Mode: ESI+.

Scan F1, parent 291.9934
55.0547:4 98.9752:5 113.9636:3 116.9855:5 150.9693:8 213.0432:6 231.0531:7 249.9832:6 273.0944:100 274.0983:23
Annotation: Likely iron adduct ion: FeC14H8N2O2+. tR 39 s.

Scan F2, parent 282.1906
72.0811:8[C4H10N+] 87.0443:27[C4H7O2+] 89.0598:7[C4H9O2+] 101.0599:9[C5H9O2+] 119.0494:6[C8H7O+] 120.0810:7[C8H10N+] 131.0713:9[C6H11O3+] 136.0758:100[C8H10NO+] 137.0791:12 184.9064:6
Annotation: Best ion formula, uncertain: C12H28NO6+. Another ion of the same compound would help confirm this. tR 41 s.

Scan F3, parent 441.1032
64.0366:3 114.1025:20 261.1307:98[C10H22NaO6+] 343.1367:100[C14H24NaO8+] 361.1480:18[C14H26NaO9+]
Annotation: Likely formula C14H26O12S ([M+Na]+, ion C14H26NaO12S+). Another ion of the same compound would help confirm this. tR 42 s.

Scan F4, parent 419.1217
86.0964:8 89.0597:84[C4H9O2+] 99.0442:8[C5H7O2+] 133.0862:47 143.0341:100[C6H7O4+] 145.0494:75[C6H9O4+] 177.1125:6 195.1228:18[C8H19O5+] 206.9963:5[C6H7O6S+] 225.0068:42[C6H9O7S+]
Annotation: Likely formula C14H26O12S ([M+H]+, ion C14H27O12S+). A better scan would help confirm this. tR 43 s.

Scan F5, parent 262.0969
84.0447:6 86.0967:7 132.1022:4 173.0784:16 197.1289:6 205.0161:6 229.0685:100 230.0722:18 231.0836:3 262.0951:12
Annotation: Low-mass fragments fit 86.0967 C5H12N+, 84.0447 C4H6NO+. Formula: undetermined. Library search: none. tR 43 s.

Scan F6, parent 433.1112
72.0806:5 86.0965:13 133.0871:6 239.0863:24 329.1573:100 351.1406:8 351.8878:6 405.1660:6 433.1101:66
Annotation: Low-mass fragments fit 86.0965 C5H12N+, 72.0806 C4H10N+. Formula: undetermined. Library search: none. tR 45 s.

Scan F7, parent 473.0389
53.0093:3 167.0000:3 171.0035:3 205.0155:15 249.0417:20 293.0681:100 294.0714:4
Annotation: Formula: undetermined. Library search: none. tR 45 s.

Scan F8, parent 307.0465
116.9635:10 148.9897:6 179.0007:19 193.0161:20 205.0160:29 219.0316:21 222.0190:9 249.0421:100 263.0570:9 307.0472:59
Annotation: Candidate ion formulas, none certain: C13H12N2O5P+ (70% of fragment height). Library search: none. tR 57 s.

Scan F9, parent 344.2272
86.0968:10 87.0442:100[C4H7O2+] 89.0596:3 112.9022:3 131.0705:3 136.0757:12 157.0867:3 175.0968:39[C8H15O4+] 185.9554:2 263.1494:12[C12H23O6+]
Annotation: [M+NH4]+ of C14H30O8; a weak lead is heptaethylene glycol, OCCOCCOCCOCCOCCOCCOCCO or something close to it. tR 59 s.
Chance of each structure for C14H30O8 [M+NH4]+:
  heptaethylene glycol, OCCOCCOCCOCCOCCOCCOCCO 46%
  none of these 54%

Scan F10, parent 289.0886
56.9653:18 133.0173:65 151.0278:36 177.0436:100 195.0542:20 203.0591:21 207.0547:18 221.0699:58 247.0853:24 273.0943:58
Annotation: Likely calcium adduct ion: CaC10H21N2O3S+. tR 59 s.

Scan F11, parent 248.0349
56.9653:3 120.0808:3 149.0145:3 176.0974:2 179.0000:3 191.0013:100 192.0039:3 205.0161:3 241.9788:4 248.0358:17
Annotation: Candidate ion formulas, none certain: C9H12Cl2N3O+ (45% of fragment height). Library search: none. tR 64 s.

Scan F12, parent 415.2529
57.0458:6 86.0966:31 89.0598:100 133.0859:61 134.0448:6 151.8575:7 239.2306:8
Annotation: Low-mass fragments fit 89.0598 C4H9O2+, 86.0966 C5H12N+. Often a marker: 89.0598 (polyethylene glycol unit), 86.0966 (leucine or isoleucine immonium); isomers are possible. Formula: undetermined. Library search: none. tR 65 s.

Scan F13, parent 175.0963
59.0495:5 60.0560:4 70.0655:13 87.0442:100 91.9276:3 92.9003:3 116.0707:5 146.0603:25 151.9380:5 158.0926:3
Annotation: Low-mass fragments fit 116.0707 C5H10NO2+, 87.0442 C4H7O2+, 70.0655 C4H8N+. Formula: undetermined. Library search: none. tR 68 s.

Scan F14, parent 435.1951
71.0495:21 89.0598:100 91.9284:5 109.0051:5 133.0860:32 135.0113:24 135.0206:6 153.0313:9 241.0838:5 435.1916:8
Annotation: Low-mass fragments fit 89.0598 C4H9O2+, 71.0495 C4H7O+. Often a marker: 89.0598 (polyethylene glycol unit); isomers are possible. Formula: undetermined. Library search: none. tR 70 s.

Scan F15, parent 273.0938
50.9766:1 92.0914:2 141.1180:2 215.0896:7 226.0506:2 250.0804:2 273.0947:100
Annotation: Best ion formula, uncertain: C10H18NaO7+. A better scan would help confirm this. tR 72 s.

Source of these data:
Source: Homo sapiens
Acquired on: Q Exactive
Run details: extract: 50% methanol; swab type: S1; method: C18 RP-UHPLC Q Exactive positive; material: feces
Data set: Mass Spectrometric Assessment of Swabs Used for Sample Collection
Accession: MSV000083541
